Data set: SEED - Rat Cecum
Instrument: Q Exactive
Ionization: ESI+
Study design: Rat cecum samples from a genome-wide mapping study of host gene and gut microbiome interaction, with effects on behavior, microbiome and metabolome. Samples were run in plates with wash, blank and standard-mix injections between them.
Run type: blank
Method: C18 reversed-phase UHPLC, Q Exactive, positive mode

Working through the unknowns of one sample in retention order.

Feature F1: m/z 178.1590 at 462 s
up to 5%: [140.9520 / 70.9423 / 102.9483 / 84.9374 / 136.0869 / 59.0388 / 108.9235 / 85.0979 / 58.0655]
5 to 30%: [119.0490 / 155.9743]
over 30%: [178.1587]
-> The ion is C12H20N+. This scan alone may not settle the call.

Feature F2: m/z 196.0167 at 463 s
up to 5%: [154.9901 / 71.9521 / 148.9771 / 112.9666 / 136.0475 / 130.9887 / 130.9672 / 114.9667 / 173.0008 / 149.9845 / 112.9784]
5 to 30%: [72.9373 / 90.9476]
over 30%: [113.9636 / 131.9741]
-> Likely inorganic or metal-containing ion.

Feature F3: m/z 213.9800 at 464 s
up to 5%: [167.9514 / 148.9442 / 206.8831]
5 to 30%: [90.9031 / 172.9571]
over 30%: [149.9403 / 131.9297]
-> Likely inorganic or metal-containing ion.

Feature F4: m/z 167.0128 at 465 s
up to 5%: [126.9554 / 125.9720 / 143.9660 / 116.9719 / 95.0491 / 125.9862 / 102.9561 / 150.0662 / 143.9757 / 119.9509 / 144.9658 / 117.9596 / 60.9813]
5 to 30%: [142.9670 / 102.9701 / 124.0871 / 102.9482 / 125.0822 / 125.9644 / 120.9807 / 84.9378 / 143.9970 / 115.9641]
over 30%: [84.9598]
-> Likely inorganic or metal-containing ion.

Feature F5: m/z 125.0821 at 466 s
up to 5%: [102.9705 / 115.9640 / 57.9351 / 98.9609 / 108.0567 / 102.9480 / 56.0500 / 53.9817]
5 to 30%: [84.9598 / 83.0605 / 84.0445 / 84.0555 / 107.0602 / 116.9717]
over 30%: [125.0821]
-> Ion C5H9N4+, likely [M+H]+ of C5H8N4; structure open.

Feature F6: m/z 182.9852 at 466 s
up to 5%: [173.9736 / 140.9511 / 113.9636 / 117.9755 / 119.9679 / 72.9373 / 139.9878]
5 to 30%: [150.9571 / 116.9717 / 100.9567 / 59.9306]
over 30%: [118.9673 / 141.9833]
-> Likely inorganic or metal-containing ion.

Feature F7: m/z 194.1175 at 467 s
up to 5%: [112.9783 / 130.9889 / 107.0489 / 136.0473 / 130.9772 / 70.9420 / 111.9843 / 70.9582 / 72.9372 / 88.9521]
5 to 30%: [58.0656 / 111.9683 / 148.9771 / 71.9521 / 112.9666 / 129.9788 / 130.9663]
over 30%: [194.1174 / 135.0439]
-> Ion C11H16NO2+, likely [M]+ of C11H16NO2; structure open.
Fragment ions: 194.1174: precursor | 135.0439: C8H7O2+ loss of C3H9N | 107.0489: C7H7O+ loss of C4H9NO | 58.0656: C3H8N+ loss of C8H8O2
Chance of each structure for C11H16NO2 [M]+: (4-carboxyphenyl)methyl-trimethylazanium, C[N+](C)(C)Cc1ccc(C(=O)O)cc1: 0.53 | none of these: 0.47

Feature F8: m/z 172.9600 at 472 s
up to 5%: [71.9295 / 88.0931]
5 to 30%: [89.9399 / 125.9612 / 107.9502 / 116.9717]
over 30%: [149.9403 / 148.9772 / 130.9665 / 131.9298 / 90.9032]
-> Likely inorganic or metal-containing ion.

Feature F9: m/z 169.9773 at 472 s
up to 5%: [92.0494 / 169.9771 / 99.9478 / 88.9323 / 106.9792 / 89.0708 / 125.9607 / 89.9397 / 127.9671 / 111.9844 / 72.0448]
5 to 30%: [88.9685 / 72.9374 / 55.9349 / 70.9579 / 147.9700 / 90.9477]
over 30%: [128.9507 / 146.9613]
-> Likely inorganic or metal-containing ion.

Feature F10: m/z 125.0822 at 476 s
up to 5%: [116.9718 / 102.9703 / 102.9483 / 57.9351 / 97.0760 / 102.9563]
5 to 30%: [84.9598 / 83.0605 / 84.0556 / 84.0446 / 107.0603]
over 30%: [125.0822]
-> Formula: undetermined. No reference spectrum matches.

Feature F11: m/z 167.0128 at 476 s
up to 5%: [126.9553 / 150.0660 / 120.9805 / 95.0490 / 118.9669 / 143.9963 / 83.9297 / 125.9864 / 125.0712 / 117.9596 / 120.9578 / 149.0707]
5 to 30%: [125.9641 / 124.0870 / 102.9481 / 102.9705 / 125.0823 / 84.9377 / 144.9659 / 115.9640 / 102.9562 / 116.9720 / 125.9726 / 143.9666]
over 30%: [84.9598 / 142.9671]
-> Likely inorganic or metal-containing ion.

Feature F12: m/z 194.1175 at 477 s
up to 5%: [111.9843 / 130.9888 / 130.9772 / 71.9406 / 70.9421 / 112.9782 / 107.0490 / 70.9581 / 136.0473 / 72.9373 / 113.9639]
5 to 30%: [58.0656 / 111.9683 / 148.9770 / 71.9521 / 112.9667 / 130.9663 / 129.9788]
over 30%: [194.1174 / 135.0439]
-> Ion C11H16NO2+, likely [M]+ of C11H16NO2; structure open.
Fragment ions: 194.1174: precursor | 135.0439: C8H7O2+ loss of C3H9N | 107.0490: C7H7O+ loss of C4H9NO | 58.0656: C3H8N+ loss of C8H8O2
Chance of each structure for C11H16NO2 [M]+: (4-carboxyphenyl)methyl-trimethylazanium, C[N+](C)(C)Cc1ccc(C(=O)O)cc1: 0.53 | none of these: 0.47

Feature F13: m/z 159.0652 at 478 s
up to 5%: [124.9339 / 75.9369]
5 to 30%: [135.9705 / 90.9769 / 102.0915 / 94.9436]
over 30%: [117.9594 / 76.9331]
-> Likely inorganic or metal-containing ion.

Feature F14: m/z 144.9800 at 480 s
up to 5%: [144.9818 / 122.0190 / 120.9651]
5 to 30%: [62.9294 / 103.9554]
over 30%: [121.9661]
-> Likely inorganic or metal-containing ion. This scan alone may not settle the call.

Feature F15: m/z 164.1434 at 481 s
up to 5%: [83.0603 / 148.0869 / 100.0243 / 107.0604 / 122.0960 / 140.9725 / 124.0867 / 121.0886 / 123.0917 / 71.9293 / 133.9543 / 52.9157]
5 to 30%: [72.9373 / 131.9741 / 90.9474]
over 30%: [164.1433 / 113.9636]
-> Likely inorganic or metal-containing ion.

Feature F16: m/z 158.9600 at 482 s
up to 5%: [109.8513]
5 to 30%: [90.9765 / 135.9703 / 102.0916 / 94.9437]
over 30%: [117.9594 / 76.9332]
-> Likely inorganic or metal-containing ion.
